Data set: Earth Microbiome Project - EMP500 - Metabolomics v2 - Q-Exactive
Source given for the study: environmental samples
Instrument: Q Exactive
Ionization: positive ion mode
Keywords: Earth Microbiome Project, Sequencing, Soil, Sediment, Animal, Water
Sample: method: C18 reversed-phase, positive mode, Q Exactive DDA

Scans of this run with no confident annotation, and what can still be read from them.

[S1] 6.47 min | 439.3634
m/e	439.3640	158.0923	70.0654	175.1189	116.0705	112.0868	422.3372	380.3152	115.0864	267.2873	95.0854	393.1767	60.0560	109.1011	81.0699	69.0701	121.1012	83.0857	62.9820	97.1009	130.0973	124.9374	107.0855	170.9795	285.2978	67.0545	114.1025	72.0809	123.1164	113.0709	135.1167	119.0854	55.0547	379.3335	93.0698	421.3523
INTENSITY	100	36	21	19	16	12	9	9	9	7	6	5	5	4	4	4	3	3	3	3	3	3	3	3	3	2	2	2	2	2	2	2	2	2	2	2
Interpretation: A weak lead: FA 18:1 amide of arginine, C24H46N4O3, [M+H]+. (p = 0.52).
Peak formulas, by exact mass: 439.3640 precursor | 422.3372 C24H44N3O3+ (loss of NH3) | 421.3523 C24H45N4O2+ (loss of H2O) | 380.3152 C23H42NO3+ (loss of CH5N3) | 175.1189 C6H15N4O2+ | 158.0923 C6H12N3O2+ | 135.1167 C10H15+ | 130.0973 C5H12N3O+ | 123.1164 C9H15+ | 119.0854 C9H11+ | 116.0705 C5H10NO2+ | 115.0864 C5H11N2O+ | 114.1025 C5H12N3+ | 113.0709 C5H9N2O+ | 112.0868 C5H10N3+ | 109.1011 C8H13+ | 107.0855 C8H11+ | 97.1009 C7H13+ | 95.0854 C7H11+ | 93.0698 C7H9+ | 83.0857 C6H11+ | 81.0699 C6H9+ | 72.0809 C4H10N+ | 70.0654 C4H8N+ | 69.0701 C5H9+ | 67.0545 C5H7+ | 55.0547 C4H7+

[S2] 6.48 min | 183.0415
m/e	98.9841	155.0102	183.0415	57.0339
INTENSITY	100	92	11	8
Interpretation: C5H12O5P+; most likely C5H11O5P as [M+H]+. No structure assigned. Class: Organic phosphoric acids and derivatives. (p = 0.88).
Peak formulas, by exact mass: 183.0415 precursor | 155.0102 C3H8O5P+ (loss of C2H4) | 98.9841 H4O4P+ (loss of C5H8O) | 57.0339 C3H5O+
Structure candidates for C5H11O5P [M+H]+, most likely first: ethyl oxiran-2-ylmethyl hydrogen phosphate, CCOP(=O)(O)OCC1CO1 (30%) | CCOP1(=O)OCC(CO)O1 (in silico) (10%) | CCOP1(=O)OCC(O)CO1 (in silico) (3%) | none of these (57%)

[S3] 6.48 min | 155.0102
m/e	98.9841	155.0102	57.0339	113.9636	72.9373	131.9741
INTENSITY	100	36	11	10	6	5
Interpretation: Ion formula C3H8O5P+; adduct and structure open. (p = 1.00).
Peak formulas, by exact mass: 155.0102 precursor | 98.9841 H4O4P+ (loss of C3H4O) | 57.0339 C3H5O+ (loss of H3PO4)
Structure candidates, most likely first: Glycerol 3-phosphate, O=P(O)(O)OCC(O)CO as [M+H-H2O]+ (30%) | glycerol 1,2-cyclic phosphate, O=P1(O)OCC(CO)O1 as [M+H]+ (4%) | none of these (66%)

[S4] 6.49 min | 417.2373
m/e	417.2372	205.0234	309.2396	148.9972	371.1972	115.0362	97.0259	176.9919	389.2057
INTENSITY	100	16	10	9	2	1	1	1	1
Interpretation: C19H39NaO6P+; most likely C19H39O6P as [M+Na]+. No structure assigned. (p = 0.83).
Peak formulas, by exact mass: 417.2372 precursor | 389.2057 C17H35NaO6P+ (loss of C2H4) | 309.2396 C17H34NaO3+ | 205.0234 C5H11NaO5P+ | 176.9919 C3H7NaO5P+ | 148.9972 C2H7NaO4P+ | 115.0362 C3H8NaO3+ | 97.0259 C3H6NaO2+

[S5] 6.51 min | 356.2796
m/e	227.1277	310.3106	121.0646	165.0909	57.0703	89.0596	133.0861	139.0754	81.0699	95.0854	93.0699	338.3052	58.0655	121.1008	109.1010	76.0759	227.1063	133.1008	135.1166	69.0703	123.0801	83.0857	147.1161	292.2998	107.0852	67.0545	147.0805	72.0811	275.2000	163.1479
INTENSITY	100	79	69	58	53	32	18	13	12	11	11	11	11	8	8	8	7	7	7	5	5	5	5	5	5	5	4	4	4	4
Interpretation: Tentatively CC(C)(C)CC(C)(C)c1ccc(OCCOCCOCCO)cc1 (C20H34O4, [M+NH4]+). (p = 0.64).
Peak formulas, by exact mass: 275.2000 C18H27O2+ (loss of C2H11NO2) | 227.1277 C12H19O4+ | 165.0909 C10H13O2+ | 163.1479 C12H19+ | 147.1161 C11H15+ | 147.0805 C10H11O+ | 139.0754 C8H11O2+ | 135.1166 C10H15+ | 133.1008 C10H13+ | 123.0801 C8H11O+ | 121.0646 C8H9O+ | 109.1010 C8H13+ | 107.0852 C8H11+ | 95.0854 C7H11+ | 93.0699 C7H9+ | 83.0857 C6H11+ | 81.0699 C6H9+ | 69.0703 C5H9+ | 67.0545 C5H7+ | 57.0703 C4H9+
Structure candidates for C20H34O4 [M+NH4]+, most likely first: CC(C)(C)CC(C)(C)c1ccc(OCCOCCOCCO)cc1 (64%) | none of these (36%)

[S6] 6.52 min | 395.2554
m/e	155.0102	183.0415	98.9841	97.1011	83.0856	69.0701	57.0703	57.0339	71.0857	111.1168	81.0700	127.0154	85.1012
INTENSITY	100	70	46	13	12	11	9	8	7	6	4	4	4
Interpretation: A weak lead: LPA O-16:1, C19H39O6P, [M+H]+. (p = 0.57).
Peak formulas, by exact mass: 183.0415 C5H12O5P+ | 155.0102 C3H8O5P+ | 127.0154 C2H8O4P+ | 111.1168 C8H15+ | 98.9841 H4O4P+ | 97.1011 C7H13+ | 85.1012 C6H13+ | 83.0856 C6H11+ | 81.0700 C6H9+ | 71.0857 C5H11+ | 69.0701 C5H9+ | 57.0703 C4H9+ | 57.0339 C3H5O+

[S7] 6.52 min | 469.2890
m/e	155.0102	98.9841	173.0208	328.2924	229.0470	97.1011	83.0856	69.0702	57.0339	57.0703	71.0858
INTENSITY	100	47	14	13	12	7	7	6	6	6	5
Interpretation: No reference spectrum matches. Formula: undetermined. By mass alone: 97.1011 C7H13+, 83.0856 C6H11+, 69.0702 C5H9+, 57.0703 C4H9+, 57.0339 C3H5O+.

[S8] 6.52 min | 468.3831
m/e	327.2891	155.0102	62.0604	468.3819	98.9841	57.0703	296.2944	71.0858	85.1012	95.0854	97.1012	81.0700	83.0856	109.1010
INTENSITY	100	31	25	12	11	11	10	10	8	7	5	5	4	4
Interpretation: Ion formula C31H50NO2+; adduct and structure open. Another ion of the same compound would help confirm this.

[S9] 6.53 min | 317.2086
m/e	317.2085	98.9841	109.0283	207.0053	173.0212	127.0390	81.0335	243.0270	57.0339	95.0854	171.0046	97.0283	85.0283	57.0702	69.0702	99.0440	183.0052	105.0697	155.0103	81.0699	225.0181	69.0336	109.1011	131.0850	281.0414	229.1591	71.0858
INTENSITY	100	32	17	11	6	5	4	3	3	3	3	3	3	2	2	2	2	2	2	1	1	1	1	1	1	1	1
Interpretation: C18H30NaO3+; most likely C18H30O3 as [M+Na]+. No structure assigned. A better scan would help confirm this. (p = 0.72).
Peak formulas, by exact mass: 317.2085 precursor | 229.1591 C16H21O+ (loss of C2H9NaO2) | 131.0850 C10H11+ | 127.0390 C6H7O3+ | 109.1011 C8H13+ | 109.0283 C6H5O2+ | 105.0697 C8H9+ | 99.0440 C5H7O2+ | 97.0283 C5H5O2+ | 95.0854 C7H11+ | 85.0283 C4H5O2+ | 81.0699 C6H9+ | 81.0335 C5H5O+ | 71.0858 C5H11+ | 69.0702 C5H9+ | 69.0336 C4H5O+ | 57.0702 C4H9+ | 57.0339 C3H5O+

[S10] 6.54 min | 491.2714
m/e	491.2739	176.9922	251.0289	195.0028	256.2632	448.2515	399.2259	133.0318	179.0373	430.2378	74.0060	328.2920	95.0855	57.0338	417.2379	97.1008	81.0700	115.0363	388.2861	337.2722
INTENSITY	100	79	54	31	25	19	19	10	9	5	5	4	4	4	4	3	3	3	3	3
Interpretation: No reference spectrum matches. Formula: undetermined. By mass alone: 95.0855 C7H11+, 57.0338 C3H5O+.

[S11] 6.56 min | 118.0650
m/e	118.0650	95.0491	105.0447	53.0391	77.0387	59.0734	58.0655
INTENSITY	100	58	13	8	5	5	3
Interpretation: Best ion formula, uncertain: C8H8N+.

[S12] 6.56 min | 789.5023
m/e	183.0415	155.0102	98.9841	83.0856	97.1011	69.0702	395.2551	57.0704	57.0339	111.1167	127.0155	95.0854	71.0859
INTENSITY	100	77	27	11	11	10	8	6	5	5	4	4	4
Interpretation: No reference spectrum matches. Formula: undetermined. By mass alone: 97.1011 C7H13+, 83.0856 C6H11+, 69.0702 C5H9+.

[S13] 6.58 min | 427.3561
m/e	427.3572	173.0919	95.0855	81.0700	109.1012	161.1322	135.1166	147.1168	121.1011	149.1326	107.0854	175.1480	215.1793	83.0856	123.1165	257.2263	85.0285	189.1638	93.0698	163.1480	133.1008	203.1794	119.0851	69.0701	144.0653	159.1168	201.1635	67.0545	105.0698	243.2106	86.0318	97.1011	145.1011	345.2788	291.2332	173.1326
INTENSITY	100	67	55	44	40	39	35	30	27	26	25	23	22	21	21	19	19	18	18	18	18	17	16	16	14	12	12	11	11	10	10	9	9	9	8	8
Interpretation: Ion formula C29H47O2+; adduct and structure open. (p = 0.97).
Peak formulas, by exact mass: 427.3572 precursor | 345.2788 C23H37O2+ (loss of C6H10) | 257.2263 C19H29+ | 243.2106 C18H27+ | 215.1793 C16H23+ | 203.1794 C15H23+ | 201.1635 C15H21+ | 189.1638 C14H21+ | 175.1480 C13H19+ | 173.1326 C13H17+ | 163.1480 C12H19+ | 161.1322 C12H17+ | 159.1168 C12H15+ | 149.1326 C11H17+ | 147.1168 C11H15+ | 145.1011 C11H13+ | 135.1166 C10H15+ | 133.1008 C10H13+ | 123.1165 C9H15+ | 119.0851 C9H11+ | 109.1012 C8H13+ | 107.0854 C8H11+ | 105.0698 C8H9+ | 97.1011 C7H13+ | 95.0855 C7H11+ | 93.0698 C7H9+ | 85.0285 C4H5O2+ | 83.0856 C6H11+ | 81.0700 C6H9+ | 69.0701 C5H9+ | 67.0545 C5H7+

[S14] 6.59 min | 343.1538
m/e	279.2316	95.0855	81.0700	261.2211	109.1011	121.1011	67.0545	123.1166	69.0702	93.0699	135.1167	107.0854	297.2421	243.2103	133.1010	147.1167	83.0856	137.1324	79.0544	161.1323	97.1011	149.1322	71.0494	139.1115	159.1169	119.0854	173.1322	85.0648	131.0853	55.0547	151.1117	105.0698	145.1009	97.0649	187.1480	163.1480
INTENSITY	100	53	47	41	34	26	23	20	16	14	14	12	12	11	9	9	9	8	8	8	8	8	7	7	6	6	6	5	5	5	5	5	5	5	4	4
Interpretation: Ion formula C20H23O5+; adduct and structure open. Another ion of the same compound would help confirm this. (p = 0.98).
Peak formulas, by exact mass: 187.1480 C14H19+ | 173.1322 C13H17+ | 163.1480 C12H19+ | 161.1323 C12H17+ | 159.1169 C12H15+ | 151.1117 C10H15O+ | 149.1322 C11H17+ | 147.1167 C11H15+ | 145.1009 C11H13+ | 139.1115 C9H15O+ | 137.1324 C10H17+ | 135.1167 C10H15+ | 133.1010 C10H13+ | 131.0853 C10H11+ | 123.1166 C9H15+ | 119.0854 C9H11+ | 109.1011 C8H13+ | 107.0854 C8H11+ | 105.0698 C8H9+ | 97.1011 C7H13+ | 97.0649 C6H9O+ | 95.0855 C7H11+ | 93.0699 C7H9+ | 85.0648 C5H9O+ | 83.0856 C6H11+ | 81.0700 C6H9+ | 79.0544 C6H7+ | 71.0494 C4H7O+ | 69.0702 C5H9+ | 67.0545 C5H7+ | 55.0547 C4H7+

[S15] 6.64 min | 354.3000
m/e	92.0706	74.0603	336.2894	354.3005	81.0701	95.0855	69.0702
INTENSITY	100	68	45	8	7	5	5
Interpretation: Probably FA 18:2 amide of serinol, C21H39NO3, as [M+H]+. (p = 0.74).
Peak formulas, by exact mass: 354.3005 precursor | 336.2894 C21H38NO2+ (loss of H2O) | 95.0855 C7H11+ | 92.0706 C3H10NO2+ | 81.0701 C6H9+ | 74.0603 C3H8NO+ | 69.0702 C5H9+
